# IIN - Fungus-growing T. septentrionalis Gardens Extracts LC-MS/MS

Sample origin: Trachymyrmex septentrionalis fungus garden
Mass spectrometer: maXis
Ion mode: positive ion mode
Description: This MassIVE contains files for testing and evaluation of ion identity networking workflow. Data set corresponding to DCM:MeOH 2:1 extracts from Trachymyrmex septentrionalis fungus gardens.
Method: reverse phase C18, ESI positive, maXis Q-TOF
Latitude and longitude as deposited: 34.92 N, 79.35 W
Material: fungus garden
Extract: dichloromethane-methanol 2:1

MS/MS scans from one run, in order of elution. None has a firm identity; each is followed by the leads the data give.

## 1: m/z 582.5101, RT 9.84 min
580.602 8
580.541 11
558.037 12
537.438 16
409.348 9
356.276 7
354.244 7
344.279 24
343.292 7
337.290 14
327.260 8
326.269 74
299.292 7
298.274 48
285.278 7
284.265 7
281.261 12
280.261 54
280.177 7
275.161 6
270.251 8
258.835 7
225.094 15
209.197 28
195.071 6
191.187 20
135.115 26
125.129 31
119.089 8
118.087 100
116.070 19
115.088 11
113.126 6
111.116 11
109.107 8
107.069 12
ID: Ion formula probably C35H68NO5+.
Peak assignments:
107.069 C4H11O3+
111.116 C8H15+
116.070 C5H10NO2+
118.087 C5H12NO2+
280.261 C18H34NO+
285.278 C18H37O2+
298.274 C18H36NO2+
299.292 C19H39O2+
326.269 C19H36NO3+
344.279 C19H38NO4+

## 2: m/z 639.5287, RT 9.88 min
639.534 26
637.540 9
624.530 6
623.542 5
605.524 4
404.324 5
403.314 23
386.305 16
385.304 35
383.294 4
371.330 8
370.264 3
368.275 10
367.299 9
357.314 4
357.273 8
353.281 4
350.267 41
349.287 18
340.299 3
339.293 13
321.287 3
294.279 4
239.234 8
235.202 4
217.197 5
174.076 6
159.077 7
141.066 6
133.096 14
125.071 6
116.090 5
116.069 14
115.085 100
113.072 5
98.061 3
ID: Fragments with one fitting formula: 133.096 C5H13N2O2+, 116.069 C5H10NO2+, 115.085 C5H11N2O+.

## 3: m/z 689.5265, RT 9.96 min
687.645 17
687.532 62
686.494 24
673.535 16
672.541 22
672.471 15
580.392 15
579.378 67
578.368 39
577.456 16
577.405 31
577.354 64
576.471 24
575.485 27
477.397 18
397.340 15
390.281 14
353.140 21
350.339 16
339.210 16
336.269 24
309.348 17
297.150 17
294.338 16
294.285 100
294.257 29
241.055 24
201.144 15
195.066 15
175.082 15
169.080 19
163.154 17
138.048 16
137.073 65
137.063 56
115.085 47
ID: Fragments with one fitting formula: 163.154 C6H19N4O+, 115.085 C5H11N2O+.

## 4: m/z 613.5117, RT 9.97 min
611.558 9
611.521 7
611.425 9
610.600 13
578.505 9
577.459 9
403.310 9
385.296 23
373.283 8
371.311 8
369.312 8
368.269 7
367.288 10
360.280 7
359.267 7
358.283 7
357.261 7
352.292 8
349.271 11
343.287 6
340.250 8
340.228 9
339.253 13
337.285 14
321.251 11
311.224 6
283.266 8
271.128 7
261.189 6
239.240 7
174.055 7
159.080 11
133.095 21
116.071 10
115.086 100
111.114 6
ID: Fragments with one fitting formula: 116.071 C5H10NO2+, 115.086 C5H11N2O+.

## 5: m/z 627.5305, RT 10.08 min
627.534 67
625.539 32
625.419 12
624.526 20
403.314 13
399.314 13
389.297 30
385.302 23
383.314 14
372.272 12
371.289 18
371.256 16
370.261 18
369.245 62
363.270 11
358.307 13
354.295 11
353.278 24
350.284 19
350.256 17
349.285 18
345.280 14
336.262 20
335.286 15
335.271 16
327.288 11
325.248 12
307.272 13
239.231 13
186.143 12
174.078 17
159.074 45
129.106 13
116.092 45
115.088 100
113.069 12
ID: Fragments with one fitting formula: 115.088 C5H11N2O+.

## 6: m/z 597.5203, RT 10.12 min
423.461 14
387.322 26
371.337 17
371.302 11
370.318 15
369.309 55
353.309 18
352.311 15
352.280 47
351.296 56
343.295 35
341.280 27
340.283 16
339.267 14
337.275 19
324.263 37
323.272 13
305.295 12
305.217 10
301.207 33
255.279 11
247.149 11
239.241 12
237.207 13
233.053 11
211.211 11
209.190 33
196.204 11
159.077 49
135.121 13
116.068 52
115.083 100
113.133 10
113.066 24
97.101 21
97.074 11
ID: Ion formula probably C35H69N2O5+.

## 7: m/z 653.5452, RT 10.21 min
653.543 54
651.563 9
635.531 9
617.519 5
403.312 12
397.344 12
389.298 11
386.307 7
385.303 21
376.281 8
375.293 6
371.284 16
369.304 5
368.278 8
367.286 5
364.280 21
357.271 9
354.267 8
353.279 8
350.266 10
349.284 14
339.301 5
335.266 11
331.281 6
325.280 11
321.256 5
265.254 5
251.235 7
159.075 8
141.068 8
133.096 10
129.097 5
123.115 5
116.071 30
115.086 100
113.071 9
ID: Ion formula probably C38H73N2O6+.
Peak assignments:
113.071 C5H9N2O+
115.086 C5H11N2O+
116.071 C5H10NO2+
133.096 C5H13N2O2+
265.254 C18H33O+
321.256 C24H33+
331.281 C19H39O4+
339.301 C20H39N2O2+
349.284 C21H37N2O2+
353.279 C20H37N2O3+
367.286 C22H39O4+
368.278 C21H38NO4+
385.303 C21H41N2O4+
389.298 C20H41N2O5+
397.344 C23H45N2O3+
635.531 C38H71N2O5+ loss of H2O
653.543 precursor

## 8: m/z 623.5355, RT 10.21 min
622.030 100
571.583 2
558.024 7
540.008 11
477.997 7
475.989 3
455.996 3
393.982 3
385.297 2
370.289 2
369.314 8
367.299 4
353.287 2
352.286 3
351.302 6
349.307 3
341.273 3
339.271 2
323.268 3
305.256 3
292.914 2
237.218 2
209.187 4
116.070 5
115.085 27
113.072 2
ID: Fragments with one fitting formula: 116.070 C5H10NO2+, 115.085 C5H11N2O+.

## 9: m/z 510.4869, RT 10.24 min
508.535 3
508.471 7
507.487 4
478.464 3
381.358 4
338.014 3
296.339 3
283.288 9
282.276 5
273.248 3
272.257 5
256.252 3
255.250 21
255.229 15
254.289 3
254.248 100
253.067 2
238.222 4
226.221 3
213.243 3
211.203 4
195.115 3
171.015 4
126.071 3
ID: Candidate ion formulas, none certain: C32H64NO3+ (score 0.65, explains 44%). The first would be C32H63NO3 as [M+H]+. If C32H64NO3+: fragments: 272.257 C16H34NO2+, 254.248 C16H32NO+.

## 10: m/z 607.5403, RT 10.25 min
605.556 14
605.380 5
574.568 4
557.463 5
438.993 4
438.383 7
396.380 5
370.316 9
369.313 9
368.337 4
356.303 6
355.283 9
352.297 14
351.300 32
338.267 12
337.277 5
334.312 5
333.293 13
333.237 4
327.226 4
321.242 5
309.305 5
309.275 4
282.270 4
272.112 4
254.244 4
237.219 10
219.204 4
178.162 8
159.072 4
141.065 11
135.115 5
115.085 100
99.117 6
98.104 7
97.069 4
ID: Ion formula probably C37H71N2O4+.
Peak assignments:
99.117 C7H15+
115.085 C5H11N2O+
141.065 C6H9N2O2+
321.242 C20H33O3+
327.226 C17H31N2O4+
334.312 C22H40NO+
338.267 C20H36NO3+
351.300 C21H39N2O2+
355.283 C21H39O4+
369.313 C21H41N2O3+
396.380 C25H50NO2+

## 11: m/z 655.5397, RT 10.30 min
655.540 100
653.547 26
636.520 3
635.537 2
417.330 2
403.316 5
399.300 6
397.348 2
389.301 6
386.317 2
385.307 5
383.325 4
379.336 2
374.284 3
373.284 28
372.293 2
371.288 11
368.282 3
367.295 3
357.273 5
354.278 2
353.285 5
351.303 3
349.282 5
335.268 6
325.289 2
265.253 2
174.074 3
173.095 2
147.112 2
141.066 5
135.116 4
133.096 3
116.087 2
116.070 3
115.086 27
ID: Fragments with one fitting formula: 147.112 C6H15N2O2+, 133.096 C5H13N2O2+, 116.070 C5H10NO2+, 115.086 C5H11N2O+.

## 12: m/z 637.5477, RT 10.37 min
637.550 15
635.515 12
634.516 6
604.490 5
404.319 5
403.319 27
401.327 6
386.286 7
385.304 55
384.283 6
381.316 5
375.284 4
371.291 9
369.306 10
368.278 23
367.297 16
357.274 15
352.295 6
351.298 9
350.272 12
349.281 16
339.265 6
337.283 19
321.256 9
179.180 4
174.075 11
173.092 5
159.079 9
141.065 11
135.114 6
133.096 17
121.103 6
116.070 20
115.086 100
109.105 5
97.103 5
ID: Ion formula probably C38H73N2O5+. This scan alone may not settle the call.
Ranked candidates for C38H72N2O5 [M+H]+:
CCCCCCCC=CCCCCCCCC(=O)OC(CCCCCCCC)CCCCCCC(=O)NC(CCCN)C(=O)O: 0.08
CCCCCCCCCC=CCCCCCCCC(=O)OC(CCCCCC)CCCCCCC(=O)NC(CCCN)C(=O)O: 0.05
none of these: 0.87
Peak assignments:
115.086 C5H11N2O+
116.070 C5H10NO2+
133.096 C5H13N2O2+
141.065 C6H9N2O2+
159.079 C11H11O+
173.092 C7H13N2O3+
174.075 C7H12NO4+
179.180 C13H23+
337.283 C20H37N2O2+
339.265 C19H35N2O3+
351.298 C21H39N2O2+
357.274 C19H37N2O4+
367.297 C21H39N2O3+
368.278 C21H38NO4+
371.291 C20H39N2O4+
375.284 C19H39N2O5+
385.304 C21H41N2O4+
386.286 C21H40NO5+
401.327 C23H45O5+
403.319 C21H43N2O5+
637.550 precursor

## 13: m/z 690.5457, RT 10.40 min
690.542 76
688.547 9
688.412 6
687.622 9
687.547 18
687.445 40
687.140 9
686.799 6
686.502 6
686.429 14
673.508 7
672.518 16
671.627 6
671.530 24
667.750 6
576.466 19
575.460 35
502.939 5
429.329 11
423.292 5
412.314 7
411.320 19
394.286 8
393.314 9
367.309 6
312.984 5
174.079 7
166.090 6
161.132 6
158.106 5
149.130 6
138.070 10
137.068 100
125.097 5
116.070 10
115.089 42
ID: Fragments with one fitting formula: 161.132 C12H17+, 125.097 C8H13O+, 116.070 C5H10NO2+.

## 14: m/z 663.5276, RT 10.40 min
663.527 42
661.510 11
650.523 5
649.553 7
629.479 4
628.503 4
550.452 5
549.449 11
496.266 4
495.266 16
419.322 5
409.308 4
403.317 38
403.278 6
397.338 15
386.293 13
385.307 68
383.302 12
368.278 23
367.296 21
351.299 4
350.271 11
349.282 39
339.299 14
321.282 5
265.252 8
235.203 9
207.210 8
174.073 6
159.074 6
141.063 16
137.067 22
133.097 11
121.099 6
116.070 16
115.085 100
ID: Ion C37H72N2NaO6+, likely [M+Na]+ of C37H72N2O6; structure open. Another ion of the same compound would help confirm this.
Peak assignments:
116.070 C5H10NO2+
133.097 C5H13N2O2+
137.067 C5H10N2NaO+
141.063 C4H10N2NaO2+
159.074 C4H12N2NaO3+
174.073 C5H13NNaO4+
207.210 C15H27+
386.293 C21H40NO5+
397.338 C21H46N2NaO3+
409.308 C23H41N2O4+
419.322 C23H44N2NaO3+
663.527 precursor

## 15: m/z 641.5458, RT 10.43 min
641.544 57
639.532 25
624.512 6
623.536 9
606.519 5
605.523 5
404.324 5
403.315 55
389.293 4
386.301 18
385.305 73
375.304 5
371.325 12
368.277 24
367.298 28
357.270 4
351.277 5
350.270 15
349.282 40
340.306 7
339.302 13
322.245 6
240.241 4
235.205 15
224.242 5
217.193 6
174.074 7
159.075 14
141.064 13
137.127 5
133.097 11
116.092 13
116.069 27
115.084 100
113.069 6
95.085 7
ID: Ion C37H73N2O6+, likely [M+H]+ of C37H72N2O6; structure open.
Peak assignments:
95.085 C7H11+
133.097 C5H13N2O2+
159.075 C6H11N2O3+
235.205 C16H27O+
350.270 C21H36NO3+
367.298 C21H39N2O3+
368.277 C21H38NO4+
371.325 C21H43N2O3+
385.305 C21H41N2O4+
389.293 C21H41O6+
403.315 C21H43N2O5+
605.523 C37H69N2O4+ loss of 2 H2O
623.536 C37H71N2O5+ loss of H2O
641.544 precursor
